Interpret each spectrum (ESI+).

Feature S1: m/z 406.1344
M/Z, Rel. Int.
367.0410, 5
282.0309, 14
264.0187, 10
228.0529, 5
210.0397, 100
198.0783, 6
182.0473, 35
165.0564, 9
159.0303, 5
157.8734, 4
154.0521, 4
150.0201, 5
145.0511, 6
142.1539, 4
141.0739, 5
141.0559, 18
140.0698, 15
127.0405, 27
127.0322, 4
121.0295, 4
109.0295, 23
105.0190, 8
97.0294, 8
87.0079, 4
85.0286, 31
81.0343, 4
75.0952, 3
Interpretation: Ion formula C16H24NO11+; adduct and structure open. Likely class: Organooxygen compounds. A better scan would help confirm this. Observed at 87 s.

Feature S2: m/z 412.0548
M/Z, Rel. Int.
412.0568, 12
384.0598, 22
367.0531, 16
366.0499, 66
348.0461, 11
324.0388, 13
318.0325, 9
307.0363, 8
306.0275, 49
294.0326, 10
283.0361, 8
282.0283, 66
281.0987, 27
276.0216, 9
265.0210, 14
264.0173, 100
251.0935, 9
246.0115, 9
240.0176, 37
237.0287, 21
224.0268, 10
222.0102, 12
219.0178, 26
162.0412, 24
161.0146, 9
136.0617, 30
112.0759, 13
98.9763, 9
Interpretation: Mass differences fit CO to 384.0598, CH2O2 to 366.0499. By mass alone: 162.0412 C6H4N5O+, 136.0617 C5H6N5+, 112.0759 C6H10NO+. Possible markers: 136.0617 (protonated adenine). Ranked ion formulas (unconfirmed): C14H14N5O8S+ 0.10. Observed at 101 s.

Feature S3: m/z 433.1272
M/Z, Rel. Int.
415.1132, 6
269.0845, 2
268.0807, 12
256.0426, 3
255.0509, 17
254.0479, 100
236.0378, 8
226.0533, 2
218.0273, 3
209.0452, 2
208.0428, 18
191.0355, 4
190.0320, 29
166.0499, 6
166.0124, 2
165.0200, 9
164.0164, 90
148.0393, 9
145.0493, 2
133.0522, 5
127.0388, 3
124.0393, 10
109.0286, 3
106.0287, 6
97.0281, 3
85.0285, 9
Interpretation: By mass alone: 124.0393 C6H6NO2+, 85.0285 C4H5O2+. Ranked ion formulas (unconfirmed): C17H25N2O9S+ 0.46. Observed at 106 s.

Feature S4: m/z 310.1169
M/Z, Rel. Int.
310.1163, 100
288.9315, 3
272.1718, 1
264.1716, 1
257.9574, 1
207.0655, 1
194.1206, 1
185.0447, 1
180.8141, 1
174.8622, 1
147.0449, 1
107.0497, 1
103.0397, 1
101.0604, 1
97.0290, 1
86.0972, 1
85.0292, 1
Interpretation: Ion formula C15H17N3NaO3+; adduct and structure open. Another ion of the same compound would help confirm this. Observed at 106 s.

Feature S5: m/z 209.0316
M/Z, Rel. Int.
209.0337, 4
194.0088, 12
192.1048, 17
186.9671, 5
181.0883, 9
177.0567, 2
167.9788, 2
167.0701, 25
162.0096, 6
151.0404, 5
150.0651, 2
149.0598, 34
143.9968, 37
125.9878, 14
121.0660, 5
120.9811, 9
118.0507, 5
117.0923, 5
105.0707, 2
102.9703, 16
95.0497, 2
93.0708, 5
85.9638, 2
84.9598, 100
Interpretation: Probably not a sample metabolite as such: calcium adduct ion, CaC3H11N3O5+. Observed at 106 s.

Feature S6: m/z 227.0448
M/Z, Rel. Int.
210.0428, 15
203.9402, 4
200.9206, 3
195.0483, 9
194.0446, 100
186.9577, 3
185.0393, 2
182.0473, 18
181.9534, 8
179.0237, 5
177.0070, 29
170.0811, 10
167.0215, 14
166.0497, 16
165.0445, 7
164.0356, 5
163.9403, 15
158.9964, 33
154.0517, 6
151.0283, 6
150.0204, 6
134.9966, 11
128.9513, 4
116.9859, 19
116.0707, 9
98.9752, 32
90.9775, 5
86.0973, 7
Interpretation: Probably not a sample metabolite as such: calcium adduct ion, CaC6H11N4O3+. Observed at 67 s.

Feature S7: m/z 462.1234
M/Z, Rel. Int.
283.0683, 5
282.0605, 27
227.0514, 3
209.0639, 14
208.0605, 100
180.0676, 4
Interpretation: Mass differences fit C6H12O6 to 282.0605. Tentative composition C18H24NO13+. Observed at 85 s.

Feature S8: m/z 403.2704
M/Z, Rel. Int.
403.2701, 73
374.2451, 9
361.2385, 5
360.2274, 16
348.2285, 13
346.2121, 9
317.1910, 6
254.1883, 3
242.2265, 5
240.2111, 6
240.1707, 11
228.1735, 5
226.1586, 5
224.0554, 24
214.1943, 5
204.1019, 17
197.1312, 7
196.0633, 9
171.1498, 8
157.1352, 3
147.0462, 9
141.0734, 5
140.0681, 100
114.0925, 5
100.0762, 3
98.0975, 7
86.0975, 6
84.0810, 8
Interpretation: Tentative composition C22H35N4O3+. Another ion of the same compound would help confirm this. Observed at 100 s.

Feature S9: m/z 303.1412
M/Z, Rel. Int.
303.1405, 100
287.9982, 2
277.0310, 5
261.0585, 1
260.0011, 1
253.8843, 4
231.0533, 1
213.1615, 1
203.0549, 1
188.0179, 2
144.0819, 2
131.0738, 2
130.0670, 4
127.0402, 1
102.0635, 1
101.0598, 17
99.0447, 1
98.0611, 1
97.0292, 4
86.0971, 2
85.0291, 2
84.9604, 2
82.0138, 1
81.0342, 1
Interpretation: By mass alone: 101.0598 C5H9O2+, 99.0447 C5H7O2+. Observed at 61 s.

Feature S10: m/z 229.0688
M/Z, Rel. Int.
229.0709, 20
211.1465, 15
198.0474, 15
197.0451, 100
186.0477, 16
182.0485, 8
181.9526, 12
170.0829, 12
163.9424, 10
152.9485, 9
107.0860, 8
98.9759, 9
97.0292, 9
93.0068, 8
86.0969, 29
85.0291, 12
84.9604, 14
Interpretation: Unknown. Observed at 92 s.

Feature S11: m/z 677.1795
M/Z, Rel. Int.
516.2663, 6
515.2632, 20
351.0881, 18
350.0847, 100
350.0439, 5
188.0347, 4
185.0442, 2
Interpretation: Tentative composition C28H34N2NaO16+. Observed at 102 s.

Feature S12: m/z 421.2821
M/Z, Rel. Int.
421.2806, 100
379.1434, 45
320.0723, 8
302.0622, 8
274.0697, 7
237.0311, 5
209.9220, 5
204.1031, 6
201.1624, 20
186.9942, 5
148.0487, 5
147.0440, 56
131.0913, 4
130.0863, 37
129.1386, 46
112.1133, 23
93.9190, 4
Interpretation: Tentative composition C22H37N4O4+. A better scan would help confirm this. Observed at 73 s.

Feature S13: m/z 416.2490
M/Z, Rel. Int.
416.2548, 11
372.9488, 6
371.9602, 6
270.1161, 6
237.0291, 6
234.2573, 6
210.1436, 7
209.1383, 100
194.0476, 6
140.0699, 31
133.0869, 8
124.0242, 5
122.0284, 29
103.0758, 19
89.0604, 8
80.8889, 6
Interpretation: Tentative composition C17H38NO10+. The call may need more than this one scan. Observed at 71 s.

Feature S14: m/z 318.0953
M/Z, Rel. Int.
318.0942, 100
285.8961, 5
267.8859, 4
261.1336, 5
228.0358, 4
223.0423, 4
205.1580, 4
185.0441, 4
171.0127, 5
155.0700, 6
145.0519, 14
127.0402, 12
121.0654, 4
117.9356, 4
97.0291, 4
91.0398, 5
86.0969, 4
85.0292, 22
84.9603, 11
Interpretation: By mass alone: 155.0700 C8H11O3+, 121.0654 C8H9O+, 86.0969 C5H12N+. Possible markers: 86.0969 (leucine or isoleucine immonium). Observed at 93 s.

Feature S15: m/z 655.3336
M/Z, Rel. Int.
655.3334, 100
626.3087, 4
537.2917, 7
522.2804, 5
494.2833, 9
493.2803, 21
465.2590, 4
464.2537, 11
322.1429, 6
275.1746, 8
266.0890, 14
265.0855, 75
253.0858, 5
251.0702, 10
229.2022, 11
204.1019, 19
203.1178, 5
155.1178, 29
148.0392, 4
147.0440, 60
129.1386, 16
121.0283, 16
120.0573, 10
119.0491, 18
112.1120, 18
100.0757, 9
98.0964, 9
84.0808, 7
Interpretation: Mass differences fit C6H10O5 to 493.2803. Likely formula C34H46N4O9 ([M+H]+, ion C34H47N4O9+). Observed at 101 s.

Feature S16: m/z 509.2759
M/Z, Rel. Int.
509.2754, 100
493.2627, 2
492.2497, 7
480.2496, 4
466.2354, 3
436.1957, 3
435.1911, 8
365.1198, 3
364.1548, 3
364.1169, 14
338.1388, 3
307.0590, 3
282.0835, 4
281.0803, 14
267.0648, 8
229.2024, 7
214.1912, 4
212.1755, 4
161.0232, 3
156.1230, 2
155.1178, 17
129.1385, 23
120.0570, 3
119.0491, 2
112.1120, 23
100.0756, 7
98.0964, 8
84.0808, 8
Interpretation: Mass differences fit NH3 to 492.2497. Likely formula C28H36N4O5 ([M+H]+, ion C28H37N4O5+). Observed at 104 s.

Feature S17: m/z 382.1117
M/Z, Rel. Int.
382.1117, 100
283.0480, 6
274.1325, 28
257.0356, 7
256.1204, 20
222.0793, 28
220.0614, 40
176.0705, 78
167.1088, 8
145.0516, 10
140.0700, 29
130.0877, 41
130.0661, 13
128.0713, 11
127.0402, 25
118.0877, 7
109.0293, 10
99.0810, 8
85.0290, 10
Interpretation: By mass alone: 99.0810 C6H11O+, 85.0290 C4H5O2+. Observed at 94 s.

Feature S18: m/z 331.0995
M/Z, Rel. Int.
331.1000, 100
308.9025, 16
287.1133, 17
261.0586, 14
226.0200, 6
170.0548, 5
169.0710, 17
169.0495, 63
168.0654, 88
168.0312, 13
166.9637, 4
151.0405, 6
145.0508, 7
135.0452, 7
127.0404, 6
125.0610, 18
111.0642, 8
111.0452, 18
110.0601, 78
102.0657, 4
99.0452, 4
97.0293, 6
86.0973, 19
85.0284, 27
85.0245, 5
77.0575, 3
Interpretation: By mass alone: 168.0654 C8H10NO3+, 110.0601 C6H8NO+, 85.0284 C4H5O2+. Observed at 63 s.

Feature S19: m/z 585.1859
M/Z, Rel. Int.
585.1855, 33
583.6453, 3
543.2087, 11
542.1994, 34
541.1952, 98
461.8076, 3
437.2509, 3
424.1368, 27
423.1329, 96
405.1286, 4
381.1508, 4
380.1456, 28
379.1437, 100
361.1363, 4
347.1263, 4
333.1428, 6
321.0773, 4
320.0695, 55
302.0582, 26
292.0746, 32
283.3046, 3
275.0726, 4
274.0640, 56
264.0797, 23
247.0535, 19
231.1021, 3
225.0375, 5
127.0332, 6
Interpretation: Mass differences fit CO2 to 541.1952, C6H10O5 to 423.1329. Observed at 84 s.

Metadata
Species: Zea mays with Bacillus subtilis
Acquired on: Q-Exactive
Preparation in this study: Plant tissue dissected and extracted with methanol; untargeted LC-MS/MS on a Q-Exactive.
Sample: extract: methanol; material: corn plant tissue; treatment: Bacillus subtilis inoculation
Dataset: Corn-Bacillus Interaction V
Repository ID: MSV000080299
